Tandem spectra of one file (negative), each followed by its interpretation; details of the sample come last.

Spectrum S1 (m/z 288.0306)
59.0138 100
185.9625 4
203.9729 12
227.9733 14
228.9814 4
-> Ranked ion formulas (unconfirmed): C7H15NO7PS- (score 0.11, explains 100%). The spectrum may be mixed. tR 14.3 min. CE 30.

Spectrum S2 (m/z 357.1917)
59.0139 100 C2H3O2-
87.0089 41 C3H3O3-
143.0714 36 C7H11O3-
148.1527 25
333.0121 23
357.1891 40 precursor
-> Tentative composition C18H29O7-. The spectrum may be mixed. tR 14.3 min. CE 30.

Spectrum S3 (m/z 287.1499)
59.0138 100 C2H3O2-
87.0088 6 C3H3O3-
87.0453 3
97.0657 3
185.9626 6
203.9736 9
227.9731 16
-> Tentative composition C14H23O6-. The spectrum may be mixed. tR 14.3 min. CE 30.

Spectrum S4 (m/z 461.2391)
59.0140 100 C2H3O2-
61.9885 18
99.0455 22 C5H7O2-
113.0609 29 C6H9O2-
236.2176 16
-> Tentative composition C22H37O10-. The spectrum may be mixed. tR 14.3 min. CE 30.

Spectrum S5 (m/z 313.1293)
59.0137 100 C2H3O2-
91.0222 30
160.1391 18
274.9153 20
287.7733 19
313.1289 30 precursor
-> Tentative composition C15H21O7-. A better scan would help confirm this. The spectrum may be mixed. tR 14.3 min. CE 30.

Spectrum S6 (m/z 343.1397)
59.0139 100 C2H3O2-
113.0612 25 C6H9O2-
152.8105 24
334.9597 24
-> Tentative composition C16H23O8-. The spectrum may be mixed. tR 14.3 min. CE 30.

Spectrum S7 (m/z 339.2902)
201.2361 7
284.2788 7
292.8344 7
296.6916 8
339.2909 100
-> Tentative composition C21H39O3-. The spectrum may be mixed. tR 14.3 min. CE 30.

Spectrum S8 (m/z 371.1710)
59.0139 100 C2H3O2-
87.0088 30 C3H3O3-
106.9598 30
218.0668 27
-> Tentative composition C18H27O8-. The spectrum may be mixed. tR 14.3 min. CE 30.

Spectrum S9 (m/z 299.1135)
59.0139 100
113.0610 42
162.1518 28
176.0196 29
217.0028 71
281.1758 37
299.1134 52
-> Tentative composition C14H19O7-. A better scan would help confirm this. The spectrum may be mixed. tR 14.3 min. CE 30.

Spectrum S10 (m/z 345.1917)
59.0139 100 C2H3O2-
60.0100 12
87.0087 23 C3H3O3-
113.0608 12 C6H9O2-
233.0192 12
-> Tentative composition C17H29O7-. The spectrum may be mixed. tR 14.3 min. CE 30.

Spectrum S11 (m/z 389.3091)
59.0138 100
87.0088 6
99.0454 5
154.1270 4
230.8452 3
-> Ranked ion formulas (unconfirmed): C22H45O3S- (score 0.84, explains 80%). If right, neutral C22H46O3S, [M-H]-. If C22H45O3S-: main product ions: 99.0454 C5H7O2-, 87.0088 C3H3O3-, 59.0138 C2H3O2-. The spectrum may be mixed. tR 14.3 min. CE 30.

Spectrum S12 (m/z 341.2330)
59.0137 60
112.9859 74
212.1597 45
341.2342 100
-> Tentative composition C19H33O5-. A better scan would help confirm this. The spectrum may be mixed. tR 14.3 min. CE 30.

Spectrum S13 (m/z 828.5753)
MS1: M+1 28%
279.2333 100 C18H31O2-
295.2654 27
311.2955 34 C20H39O2-
445.5436 5
553.1762 6
828.5775 23 precursor
-> Likely the lipid PS 39:2 (C45H84NO10P, [M-H]-). tR 14.3 min. CE 30.

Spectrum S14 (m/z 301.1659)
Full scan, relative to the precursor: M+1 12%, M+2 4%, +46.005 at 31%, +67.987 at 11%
57.0346 7 C3H5O-
59.0138 44 C2H3O2-
73.0294 5 C3H5O2-
87.0086 12 C3H3O3-
87.0452 6 C4H7O2-
97.0658 5 C6H9O-
99.0451 8 C5H7O2-
112.9859 3
113.0608 6 C6H9O2- (loss of C9H16O4)
121.0297 6 C7H5O2- (loss of C8H20O4)
127.0402 3 C6H7O3- (loss of C9H18O3)
127.0764 3 C7H11O2- (loss of C8H14O4)
129.0556 5 C6H9O3- (loss of C9H16O3)
139.0761 2 C8H11O2- (loss of C7H14O4)
217.0721 9 C9H13O6- (loss of C6H12)
241.1084 3 C12H17O5- (loss of C3H8O)
285.1351 5 C14H21O6- (loss of CH4)
301.1663 100 precursor
-> The ion is C15H25O6-. A better scan would help confirm this. tR 14.3 min. CE 30.

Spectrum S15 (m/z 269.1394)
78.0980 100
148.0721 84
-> Tentative composition C14H21O5-. A better scan would help confirm this. The spectrum may be mixed. tR 14.3 min. CE 30.

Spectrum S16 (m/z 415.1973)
59.0138 100 C2H3O2-
87.0088 32 C3H3O3-
126.0260 13
143.0721 13 C7H11O3-
-> Tentative composition C20H31O9-. The spectrum may be mixed. tR 14.3 min. CE 30.

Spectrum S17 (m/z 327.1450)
57.0492 27
59.0139 100 C2H3O2-
83.0310 29
327.1433 35 precursor
-> Tentative composition C16H23O7-. A better scan would help confirm this. The spectrum may be mixed. tR 14.3 min. CE 30.

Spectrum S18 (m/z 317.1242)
57.0346 30 C3H5O-
59.0139 100 C2H3O2-
87.0092 41 C3H3O3-
99.0454 45 C5H7O2-
113.0607 22 C6H9O2-
143.0718 17 C7H11O3- (loss of C7H10O5)
179.9292 13
235.9750 15
245.0023 15
257.1390 17
280.0171 14
-> Tentative composition C14H21O8-. The spectrum may be mixed. tR 14.3 min. CE 30.

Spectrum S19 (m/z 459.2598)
53.9071 25
59.0140 100 C2H3O2-
87.0084 31 C3H3O3-
222.7443 22
-> Tentative composition C23H39O9-. The spectrum may be mixed. tR 14.3 min. CE 30.

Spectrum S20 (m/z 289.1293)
54.9180 6
59.0139 100 C2H3O2-
60.0172 7
87.0091 6 C3H3O3-
97.0660 10 C6H9O- (loss of C7H12O6)
101.0240 8 C4H5O3- (loss of C9H16O4)
113.0608 7 C6H9O2- (loss of C7H12O5)
196.1066 6
227.2574 5
279.3154 6
289.1302 9 precursor
-> Tentative composition C13H21O7-. The spectrum may be mixed. tR 14.3 min. CE 30.

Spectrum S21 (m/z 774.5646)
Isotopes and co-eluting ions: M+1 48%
255.2343 2
267.1957 3
267.2027 2
267.2331 100 C17H31O2-
267.2706 3
268.2372 5
337.1142 2
363.7123 1
405.2797 2
524.3420 4
742.5377 3
774.5666 25 precursor
-> Tentative composition C42H81NO9P-. tR 14.3 min. CE 30.

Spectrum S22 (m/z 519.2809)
59.0138 100 C2H3O2-
97.0655 44 C6H9O-
113.0609 52 C6H9O2-
496.6037 44
-> Tentative composition C25H43O11-. A better scan would help confirm this. The spectrum may be mixed. tR 14.3 min. CE 30.

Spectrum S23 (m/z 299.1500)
59.0140 100 C2H3O2-
73.0295 32 C3H5O2-
87.0087 28 C3H3O3-
217.0029 42
247.8714 35
255.1597 35 C14H23O4- (loss of CO2)
263.9051 26
299.1494 73 precursor
-> Tentative composition C15H23O6-. A better scan would help confirm this. The spectrum may be mixed. tR 14.3 min. CE 30.

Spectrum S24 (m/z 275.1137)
59.0139 100 C2H3O2-
73.0292 48 C3H5O2-
99.0456 43 C5H7O2- (loss of C7H12O5)
109.1399 50
119.0971 43
143.0717 58 C7H11O3- (loss of C5H8O4)
249.0897 44
275.1145 50 precursor
-> Tentative composition C12H19O7-. The spectrum may be mixed. tR 14.3 min. CE 30.

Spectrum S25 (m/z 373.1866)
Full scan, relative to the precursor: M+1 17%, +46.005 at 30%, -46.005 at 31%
54.9969 14
59.0139 100 C2H3O2-
87.0086 20 C3H3O3-
129.0395 16
143.0726 16
373.1847 21 precursor
-> Tentative composition C18H29O8-. tR 14.3 min. CE 30.

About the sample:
Sample origin: Caenorhabditis elegans
Mass spectrometer: Thermo Orbitrap ID-X Tribrid
Material: whole worms (day 1 adults)
Medium: NGM plates with OP50, 51 mM NaCl
Genotype: osm-8(dr170) mutant
Method: negative mode lipidomics, C18
Time: day 1 adult
Sample metadata: sample source: C.Elegans tissue
Data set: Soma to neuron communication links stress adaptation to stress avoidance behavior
